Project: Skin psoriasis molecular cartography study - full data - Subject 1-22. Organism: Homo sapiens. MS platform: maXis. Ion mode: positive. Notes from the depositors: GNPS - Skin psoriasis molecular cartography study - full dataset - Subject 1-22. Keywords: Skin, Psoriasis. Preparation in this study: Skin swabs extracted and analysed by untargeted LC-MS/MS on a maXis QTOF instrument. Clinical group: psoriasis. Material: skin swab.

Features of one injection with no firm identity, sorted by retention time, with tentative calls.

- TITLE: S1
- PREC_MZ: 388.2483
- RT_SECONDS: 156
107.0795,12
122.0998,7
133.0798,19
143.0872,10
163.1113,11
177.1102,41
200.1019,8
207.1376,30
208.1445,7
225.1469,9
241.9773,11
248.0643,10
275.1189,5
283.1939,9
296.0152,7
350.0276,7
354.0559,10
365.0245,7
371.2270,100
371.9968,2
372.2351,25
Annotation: Ion formula probably C23H34NO4+.

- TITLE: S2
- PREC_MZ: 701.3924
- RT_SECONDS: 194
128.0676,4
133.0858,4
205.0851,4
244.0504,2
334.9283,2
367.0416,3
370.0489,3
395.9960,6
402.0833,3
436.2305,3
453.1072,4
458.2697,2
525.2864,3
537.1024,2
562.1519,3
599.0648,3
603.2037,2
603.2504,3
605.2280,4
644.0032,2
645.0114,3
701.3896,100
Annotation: Ion formula probably C30H62NaO16+. This ion alone may not settle the call.

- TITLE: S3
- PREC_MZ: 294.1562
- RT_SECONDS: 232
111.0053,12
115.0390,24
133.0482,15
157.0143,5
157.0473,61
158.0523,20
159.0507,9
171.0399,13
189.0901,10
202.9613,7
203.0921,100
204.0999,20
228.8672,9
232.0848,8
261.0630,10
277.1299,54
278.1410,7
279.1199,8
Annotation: Mass differences fit NH3 to 277.1299, C3H9NO2 to 203.0921. Small ions: 115.0390 C5H7O3+. No formula scored well. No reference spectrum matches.

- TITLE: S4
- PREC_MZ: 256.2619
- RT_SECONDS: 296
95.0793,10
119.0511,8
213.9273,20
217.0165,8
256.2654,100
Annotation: Ion formula probably C16H34NO+.

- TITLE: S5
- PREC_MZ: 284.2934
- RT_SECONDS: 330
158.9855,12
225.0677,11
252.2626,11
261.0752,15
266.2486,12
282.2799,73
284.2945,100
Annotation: Composition C18H38NO+; not identified further.

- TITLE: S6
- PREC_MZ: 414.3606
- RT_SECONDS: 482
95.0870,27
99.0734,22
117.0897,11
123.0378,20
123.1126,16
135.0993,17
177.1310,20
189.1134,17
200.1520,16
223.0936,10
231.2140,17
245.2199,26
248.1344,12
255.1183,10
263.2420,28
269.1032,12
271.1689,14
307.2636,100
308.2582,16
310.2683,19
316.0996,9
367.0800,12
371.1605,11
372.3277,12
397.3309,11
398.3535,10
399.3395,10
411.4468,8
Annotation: Ion formula probably C24H48NO4+. A better scan would help confirm this. Some main peaks are unassigned, so the spectrum may be mixed.
